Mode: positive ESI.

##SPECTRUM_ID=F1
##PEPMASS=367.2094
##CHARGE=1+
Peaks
- '67.055','18' [C5H7+]
- '69.070','20' [C5H9+]
- '81.070','38' [C6H9+]
- '93.070','27' [C7H9+]
- '95.086','28' [C7H11+]
- '105.070','19' [C8H9+]
- '107.086','27' [C8H11+]
- '119.086','23' [C9H11+]
- '121.101','23'
- '131.086','20' [C10H11+]
- '133.101','21'
- '135.081','19' [C9H11O+]
- '145.101','19' [C11H13+]
- '147.117','17' [C11H15+]
- '149.096','19' [C10H13O+]
- '157.101','19' [C12H13+]
- '159.117','22' [C12H15+]
- '169.101','16' [C13H13+]
- '171.117','16' [C13H15+]
- '183.117','21' [C14H15+]
- '187.112','25' [C13H15O+]
- '201.128','20' [C14H17O+]
- '211.112','18'
- '215.107','25'
- '217.123','17' [C14H17O2+]
- '229.123','27'
- '249.165','17' [C19H21+]
- '267.175','31' [C19H23O+]
- '271.169','16' [C18H23O2+ loss of C2H8O4]
- '277.158','16' [C20H21O+ loss of H10O5]
- '285.185','38' [C19H25O2+ loss of CH6O4]
- '295.169','71' [C20H23O2+ loss of H8O4]
- '313.180','82' [C20H25O3+ loss of 3 H2O]
- '331.190','96' [C20H27O4+ loss of 2 H2O]
- '349.201','34' [C20H29O5+ loss of H2O]
- '367.210','100' [C20H31O6+ (precursor)]
Result: Best ion formula, uncertain: C20H31O6+. Retention time: 3.7 min.

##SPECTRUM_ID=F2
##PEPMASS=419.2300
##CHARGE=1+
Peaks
- '55.055','24' [C4H7+]
- '57.034','11' [C3H5O+]
- '67.055','17' [C5H7+]
- '69.070','16' [C5H9+]
- '79.054','13' [C6H7+]
- '81.070','20' [C6H9+]
- '83.086','99' [C6H11+]
- '93.070','16' [C7H9+]
- '95.086','23' [C7H11+]
- '97.101','58' [C7H13+]
- '107.086','30' [C8H11+]
- '109.101','11' [C8H13+]
- '111.080','53' [C7H11O+]
- '119.085','10' [C9H11+]
- '121.101','13'
- '124.039','9'
- '125.096','90' [C8H13O+]
- '129.091','11' [C7H13O2+]
- '130.065','18'
- '133.101','13'
- '135.080','12' [C9H11O+]
- '139.075','11' [C8H11O2+]
- '153.091','12' [C9H13O2+]
- '157.086','32' [C8H13O3+]
- '171.102','18' [C9H15O3+]
- '175.097','81' [C8H15O4+]
- '189.112','92' [C9H17O4+]
- '213.112','84' [C11H17O4+]
- '227.128','100' [C12H19O4+]
- '231.123','83' [C11H19O5+]
- '245.138','94' [C12H21O5+]
- '286.129','20'
- '294.136','25'
- '295.143','38'
- '383.209','21' [C20H31O7+ loss of 2 H2O]
- '401.217','51' [C20H33O8+ loss of H2O]
Result: Best ion formula, uncertain: C20H35O9+. Retention time: 3.7 min.

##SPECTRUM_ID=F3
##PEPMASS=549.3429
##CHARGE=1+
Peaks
- '126.091','1'
- '136.112','1'
- '180.102','1'
- '227.154','3'
- '241.170','2'
- '257.164','1'
- '271.143','1'
- '285.160','2'
- '299.175','44' [C18H23N2O2+]
- '300.182','100' [C18H24N2O2+•]
- '301.188','14'
- '424.259','12' [C25H34N3O3+]
- '425.267','11' [C27H37O4+]
- '426.274','5' [C25H36N3O3+]
- '549.344','32' [C32H45N4O4+ (precursor)]
Result: Best ion formula, uncertain: C32H45N4O4+. Another ion of the same compound would help confirm this. Retention time: 3.7 min.

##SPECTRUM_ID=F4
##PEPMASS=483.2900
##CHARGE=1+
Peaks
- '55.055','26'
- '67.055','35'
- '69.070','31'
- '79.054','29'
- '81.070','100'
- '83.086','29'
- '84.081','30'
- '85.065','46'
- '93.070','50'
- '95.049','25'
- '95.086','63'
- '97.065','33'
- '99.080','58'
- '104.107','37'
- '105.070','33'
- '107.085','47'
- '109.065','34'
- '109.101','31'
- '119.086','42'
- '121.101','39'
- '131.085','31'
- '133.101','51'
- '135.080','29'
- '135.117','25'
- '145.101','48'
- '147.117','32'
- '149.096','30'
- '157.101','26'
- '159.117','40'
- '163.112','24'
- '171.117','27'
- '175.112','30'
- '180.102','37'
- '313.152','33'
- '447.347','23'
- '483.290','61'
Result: By mass alone: 171.117 C13H15+, 159.117 C12H15+, 157.101 C12H13+, 147.117 C11H15+, 145.101 C11H13+, 131.085 C10H11+, 119.086 C9H11+, 109.101 C8H13+, 107.085 C8H11+, 105.070 C8H9+, 104.107 C5H14NO+, 95.086 C7H11+, 93.070 C7H9+, 84.081 C5H10N+, 83.086 C6H11+, 81.070 C6H9+, 79.054 C6H7+, 69.070 C5H9+, 67.055 C5H7+, 55.055 C4H7+. Often a marker: 104.107 (choline), 84.081 (lysine or pipecolate immonium); isomers are possible. Tentative formulas, best first: C21H43N2O10+, score 0.13. Retention time: 3.7 min.

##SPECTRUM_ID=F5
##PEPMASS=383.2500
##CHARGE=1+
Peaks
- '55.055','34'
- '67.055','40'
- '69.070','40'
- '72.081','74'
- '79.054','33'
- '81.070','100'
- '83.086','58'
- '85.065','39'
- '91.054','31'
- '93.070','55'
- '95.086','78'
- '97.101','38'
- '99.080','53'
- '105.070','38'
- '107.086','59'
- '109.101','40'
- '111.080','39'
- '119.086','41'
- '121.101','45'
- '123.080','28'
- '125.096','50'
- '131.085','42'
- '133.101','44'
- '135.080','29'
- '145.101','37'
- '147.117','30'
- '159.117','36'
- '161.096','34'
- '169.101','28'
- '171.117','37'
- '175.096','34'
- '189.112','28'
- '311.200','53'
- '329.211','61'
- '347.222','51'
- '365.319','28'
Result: By mass alone: 171.117 C13H15+, 169.101 C13H13+, 159.117 C12H15+, 147.117 C11H15+, 145.101 C11H13+, 131.085 C10H11+, 119.086 C9H11+, 109.101 C8H13+, 107.086 C8H11+, 105.070 C8H9+, 97.101 C7H13+, 95.086 C7H11+, 93.070 C7H9+, 91.054 C7H7+, 83.086 C6H11+, 81.070 C6H9+, 79.054 C6H7+, 72.081 C4H10N+, 69.070 C5H9+, 67.055 C5H7+, 55.055 C4H7+. Often a marker: 91.054 (benzyl or tropylium); isomers are possible. Retention time: 3.7 min.

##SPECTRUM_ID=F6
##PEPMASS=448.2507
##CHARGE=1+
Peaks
- '55.055','5' [C4H7+]
- '67.055','6' [C5H7+]
- '69.070','3'
- '79.054','8' [C6H7+]
- '81.070','20' [C6H9+]
- '83.086','7' [C6H11+]
- '85.065','4'
- '93.070','5' [C7H9+]
- '95.086','16' [C7H11+]
- '97.101','20' [C7H13+]
- '99.080','5' [C6H11O+]
- '105.070','7' [C8H9+]
- '107.086','8' [C8H11+]
- '109.101','3'
- '119.086','3'
- '121.101','3'
- '123.080','51' [C8H11O+]
- '125.096','34' [C8H13O+]
- '133.101','3'
- '135.080','5' [C9H11O+]
- '141.091','14' [C8H13O2+]
- '151.075','14' [C9H11O2+]
- '153.091','5' [C9H13O2+]
- '159.117','3'
- '169.086','9' [C9H13O3+]
- '171.102','8' [C9H15O3+]
- '171.117','2'
- '180.102','3'
- '187.096','20' [C9H15O4+]
- '189.112','36' [C9H17O4+]
- '227.128','100' [C12H19O4+]
- '228.131','5'
- '243.122','35' [C12H19O5+]
- '245.138','44' [C12H21O5+]
- '413.217','50' [C21H33O8+ loss of H2O + NH3]
- '414.220','5'
Result: Best ion formula, uncertain: C21H38NO9+. Retention time: 3.7 min.

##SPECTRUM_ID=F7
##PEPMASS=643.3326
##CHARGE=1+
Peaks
- '83.086','9' [C6H11+]
- '108.081','10' [C7H10N+]
- '124.076','8' [C7H10NO+]
- '126.091','20' [C7H12NO+]
- '138.092','6' [C8H12NO+]
- '148.076','6' [C9H10NO+]
- '150.091','26' [C9H12NO+]
- '162.091','10' [C10H12NO+]
- '164.071','5' [C9H10NO2+]
- '166.086','16' [C9H12NO2+]
- '168.102','17' [C9H14NO2+]
- '180.102','100' [C10H14NO2+]
- '181.106','6'
- '194.117','7' [C11H16NO2+]
- '206.081','12' [C11H12NO3+]
- '210.112','5' [C11H16NO3+]
- '273.123','5' [C15H17N2O3+]
- '275.139','5' [C15H19N2O3+]
- '275.175','19' [C16H23N2O2+]
- '289.118','7'
- '289.154','6' [C16H21N2O3+]
- '293.185','6' [C16H25N2O3+]
- '303.170','51' [C17H23N2O3+]
- '304.173','5'
- '305.184','7'
- '306.120','5'
- '308.111','7'
- '314.139','8'
- '331.165','24'
- '375.155','8' [C19H23N2O6+]
- '400.223','8' [C22H30N3O4+]
- '432.214','13' [C22H30N3O6+]
- '433.197','12' [C22H29N2O7+]
- '458.229','6'
- '500.240','9' [C26H34N3O7+]
- '643.333','11' [C28H47N6O11+ (precursor)]
Result: Best ion formula, uncertain: C28H47N6O11+. The call may need more than this one scan. Retention time: 3.7 min.

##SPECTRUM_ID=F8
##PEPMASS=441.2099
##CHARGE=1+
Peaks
- '55.055','5' [C4H7+]
- '67.055','5' [C5H7+]
- '69.070','6' [C5H9+]
- '71.050','4' [C4H7O+]
- '79.054','4' [C6H7+]
- '81.070','15' [C6H9+]
- '83.086','8' [C6H11+]
- '85.065','6' [C5H9O+]
- '93.070','8' [C7H9+]
- '95.086','10' [C7H11+]
- '97.065','4' [C6H9O+]
- '99.080','10' [C6H11O+]
- '105.070','6' [C8H9+]
- '107.086','9' [C8H11+]
- '109.101','5' [C8H13+]
- '111.081','5' [C7H11O+]
- '119.086','7' [C9H11+]
- '121.101','6'
- '125.096','5' [C8H13O+]
- '131.085','5' [C10H11+]
- '133.101','7'
- '145.101','6' [C11H13+]
- '147.117','4' [C11H15+]
- '149.096','6' [C10H13O+]
- '157.101','4' [C12H13+]
- '159.117','4' [C12H15+]
- '168.102','8'
- '171.117','4' [C13H15+]
- '175.112','4' [C12H15O+]
- '197.079','10' [C8H14NaO4+]
- '211.094','9' [C9H16NaO4+]
- '253.104','6' [C11H18NaO5+]
- '267.120','8' [C12H20NaO5+]
- '369.242','5'
- '387.256','5'
- '441.209','100' [C20H34NaO9+ (precursor)]
Result: Best ion formula, uncertain: C20H34NaO9+. Retention time: 3.7 min.

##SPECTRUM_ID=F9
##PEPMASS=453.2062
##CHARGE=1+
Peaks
- '55.055','2'
- '67.055','3' [C5H7+]
- '69.070','3' [C5H9+]
- '79.054','3' [C6H7+]
- '81.070','7' [C6H9+]
- '83.086','3' [C6H11+]
- '84.081','2'
- '85.065','3' [C5H9O+]
- '93.070','4' [C7H9+]
- '95.086','6' [C7H11+]
- '97.101','5' [C7H13+]
- '99.080','3' [C6H11O+]
- '105.070','3' [C8H9+]
- '107.086','5' [C8H11+]
- '109.101','3' [C8H13+]
- '110.071','6'
- '119.085','4' [C9H11+]
- '121.101','3'
- '123.080','4' [C8H11O+]
- '125.096','8' [C8H13O+]
- '131.086','4' [C10H11+]
- '133.101','4'
- '135.080','3' [C9H11O+]
- '144.081','3'
- '145.101','4' [C11H13+]
- '147.117','3' [C11H15+]
- '156.077','4'
- '159.117','3' [C12H15+]
- '180.102','18'
- '181.105','3'
- '189.112','6' [C9H17O4+]
- '209.078','61' [C9H14NaO4+]
- '245.137','4' [C10H22NaO5+]
- '265.104','12' [C12H18NaO5+]
- '267.120','6' [C12H20NaO5+]
- '453.208','100' [C21H34NaO9+ (precursor)]
Result: C21H34NaO9+; most likely C21H34O9 as [M+Na]+. No structure assigned. Retention time: 3.7 min.

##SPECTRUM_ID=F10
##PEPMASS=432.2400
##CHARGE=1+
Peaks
- '55.055','5' [C4H7+]
- '67.055','6' [C5H7+]
- '69.070','4' [C5H9+]
- '79.054','5' [C6H7+]
- '81.070','13' [C6H9+]
- '83.086','7' [C6H11+]
- '93.070','6' [C7H9+]
- '95.086','10' [C7H11+]
- '97.101','10' [C7H13+]
- '100.022','19' [C4H6NS+]
- '105.070','4'
- '107.086','7' [C8H11+]
- '109.101','4' [C8H13+]
- '119.085','4' [C9H11+]
- '121.101','5'
- '123.080','14' [C8H11O+]
- '125.096','14' [C8H13O+]
- '133.101','4'
- '141.091','4'
- '146.027','100' [C5H8NO2S+]
- '151.076','3'
- '180.102','5' [C10H14NO2+]
- '189.112','11' [C9H17O4+]
- '201.094','6' [C10H17O2S+]
- '227.128','18' [C12H19O4+]
- '228.106','23' [C11H18NO2S+]
- '228.131','4'
- '243.122','4'
- '244.137','6' [C12H22NO2S+]
- '245.137','5' [C12H21O5+]
- '293.211','24' [C18H29O3+]
- '314.142','5' [C15H24NO4S+]
- '396.218','4'
- '413.218','5'
- '414.230','20' [C21H36NO5S+ loss of H2O]
- '432.238','11' [C21H38NO6S+ (precursor)]
Result: C21H38NO6S+; most likely C21H37NO6S as [M+H]+. No structure assigned. A better scan would help confirm this. Retention time: 3.7 min.

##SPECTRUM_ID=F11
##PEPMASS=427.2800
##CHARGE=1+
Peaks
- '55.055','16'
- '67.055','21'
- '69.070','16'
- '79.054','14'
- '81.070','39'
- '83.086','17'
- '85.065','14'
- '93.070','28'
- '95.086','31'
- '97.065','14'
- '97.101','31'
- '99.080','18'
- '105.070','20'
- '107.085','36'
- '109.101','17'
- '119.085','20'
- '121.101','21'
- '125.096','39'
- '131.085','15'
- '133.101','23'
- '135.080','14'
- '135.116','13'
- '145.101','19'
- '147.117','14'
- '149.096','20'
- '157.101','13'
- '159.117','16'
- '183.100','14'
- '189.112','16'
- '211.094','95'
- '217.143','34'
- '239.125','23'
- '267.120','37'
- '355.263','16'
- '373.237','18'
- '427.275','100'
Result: By mass alone: 159.117 C12H15+, 157.101 C12H13+, 147.117 C11H15+, 145.101 C11H13+, 131.085 C10H11+, 119.085 C9H11+, 109.101 C8H13+, 107.085 C8H11+, 105.070 C8H9+, 97.101 C7H13+, 95.086 C7H11+, 93.070 C7H9+, 83.086 C6H11+, 81.070 C6H9+, 79.054 C6H7+, 69.070 C5H9+, 67.055 C5H7+, 55.055 C4H7+. Retention time: 3.8 min.

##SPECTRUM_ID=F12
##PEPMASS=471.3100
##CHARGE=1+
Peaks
- '67.055','13' [C5H7+]
- '69.070','15' [C5H9+]
- '81.070','31' [C6H9+]
- '82.065','14' [C5H8N+]
- '83.086','13' [C6H11+]
- '84.081','100' [C5H10N+]
- '85.065','15' [C5H9O+]
- '93.070','18' [C7H9+]
- '95.086','21' [C7H11+]
- '99.081','16' [C6H11O+]
- '105.070','12' [C8H9+]
- '107.086','20' [C8H11+]
- '109.101','14' [C8H13+]
- '114.128','16' [C7H16N+]
- '119.086','14' [C9H11+]
- '121.101','18'
- '125.096','12' [C8H13O+]
- '128.071','48' [C6H10NO2+]
- '128.143','46' [C8H18N+]
- '130.086','15' [C6H12NO2+]
- '133.101','16'
- '145.101','13' [C11H13+]
- '149.096','13' [C10H13O+]
- '156.138','26' [C9H18NO+]
- '159.117','13' [C12H15+]
- '180.102','16' [C10H14NO2+]
- '180.175','19' [C12H22N+]
- '194.190','45' [C13H24N+]
- '197.201','17' [C12H25N2+]
- '211.217','37' [C13H27N2+]
- '212.201','17' [C13H26NO+]
- '243.207','29' [C13H27N2O2+]
- '257.222','56' [C14H29N2O2+]
- '269.186','39' [C14H25N2O3+]
- '283.201','81' [C15H27N2O3+]
- '427.317','68' [C23H43N2O5+ loss of CO2]
Result: Best ion formula, uncertain: C24H43N2O7+. A better scan would help confirm this. Retention time: 3.8 min.

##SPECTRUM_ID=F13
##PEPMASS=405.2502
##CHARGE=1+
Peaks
- '55.055','23' [C4H7+]
- '57.034','6' [C3H5O+]
- '67.055','15' [C5H7+]
- '69.034','5' [C4H5O+]
- '69.070','8' [C5H9+]
- '79.054','15' [C6H7+]
- '81.070','18' [C6H9+]
- '83.049','4'
- '83.086','22' [C6H11+]
- '85.065','5' [C5H9O+]
- '93.070','7' [C7H9+]
- '95.086','8' [C7H11+]
- '97.101','75' [C7H13+]
- '105.070','4'
- '107.086','31' [C8H11+]
- '109.101','6' [C8H13+]
- '119.085','5' [C9H11+]
- '121.101','4'
- '125.096','100' [C8H13O+]
- '126.100','4'
- '131.086','4'
- '133.101','4'
- '135.080','8' [C9H11O+]
- '143.107','14' [C8H15O2+]
- '153.091','10' [C9H13O2+]
- '171.102','15' [C9H15O3+]
- '189.112','77' [C9H17O4+]
- '199.133','6' [C11H19O3+]
- '217.143','62' [C11H21O4+]
- '227.128','33' [C12H19O4+]
- '245.138','58' [C12H21O5+]
- '277.216','4'
- '351.232','5'
- '369.229','16' [C20H33O6+ loss of 2 H2O]
- '387.238','39' [C20H35O7+ loss of H2O]
- '388.245','4'
Result: Best ion formula, uncertain: C20H37O8+. Retention time: 3.8 min.

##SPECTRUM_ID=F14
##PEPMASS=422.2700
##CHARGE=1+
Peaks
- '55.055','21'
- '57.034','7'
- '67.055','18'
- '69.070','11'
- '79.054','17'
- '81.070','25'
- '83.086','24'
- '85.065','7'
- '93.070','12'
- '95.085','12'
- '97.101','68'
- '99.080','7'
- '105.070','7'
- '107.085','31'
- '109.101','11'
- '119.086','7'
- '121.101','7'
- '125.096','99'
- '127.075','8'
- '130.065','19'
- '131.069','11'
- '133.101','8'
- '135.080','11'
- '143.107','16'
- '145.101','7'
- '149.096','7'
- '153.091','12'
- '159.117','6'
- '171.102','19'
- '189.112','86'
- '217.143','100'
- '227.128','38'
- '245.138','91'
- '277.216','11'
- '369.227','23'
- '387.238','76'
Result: By mass alone: 159.117 C12H15+, 145.101 C11H13+, 130.065 C9H8N+, 119.086 C9H11+, 109.101 C8H13+, 107.085 C8H11+, 105.070 C8H9+, 97.101 C7H13+, 95.085 C7H11+, 93.070 C7H9+, 83.086 C6H11+, 81.070 C6H9+, 79.054 C6H7+, 69.070 C5H9+, 67.055 C5H7+, 57.034 C3H5O+, 55.055 C4H7+. Often a marker: 130.065 (indole methylene); isomers are possible. Retention time: 3.8 min.

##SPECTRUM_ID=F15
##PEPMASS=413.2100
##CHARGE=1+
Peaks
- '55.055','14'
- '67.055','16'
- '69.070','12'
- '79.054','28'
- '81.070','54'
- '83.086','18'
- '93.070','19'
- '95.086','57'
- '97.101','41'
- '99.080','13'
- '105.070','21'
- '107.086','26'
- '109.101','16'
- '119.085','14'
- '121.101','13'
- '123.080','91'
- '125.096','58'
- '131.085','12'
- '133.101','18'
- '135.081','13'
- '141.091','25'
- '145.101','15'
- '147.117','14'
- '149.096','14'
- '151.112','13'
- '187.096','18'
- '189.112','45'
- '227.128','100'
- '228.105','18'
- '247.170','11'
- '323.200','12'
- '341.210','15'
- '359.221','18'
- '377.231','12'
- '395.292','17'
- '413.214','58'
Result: By mass alone: 147.117 C11H15+, 145.101 C11H13+, 131.085 C10H11+, 119.085 C9H11+, 109.101 C8H13+, 107.086 C8H11+, 105.070 C8H9+, 97.101 C7H13+, 95.086 C7H11+, 93.070 C7H9+, 83.086 C6H11+, 81.070 C6H9+, 79.054 C6H7+, 69.070 C5H9+, 67.055 C5H7+, 55.055 C4H7+. Tentative formulas, best first: C20H33N2O5S+, score 0.21. Retention time: 3.8 min.

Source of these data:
Sample origin: Homo sapiens
Acquired on: Q Exactive
Preparation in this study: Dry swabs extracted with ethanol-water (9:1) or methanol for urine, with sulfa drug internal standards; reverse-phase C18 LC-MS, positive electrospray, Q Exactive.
Sample metadata: extract: ethanol-water (9:1); method: C18 positive ESI, Q Exactive; material: feces; clinical group: healthy
Title: Amerindians UrbanizationGradient
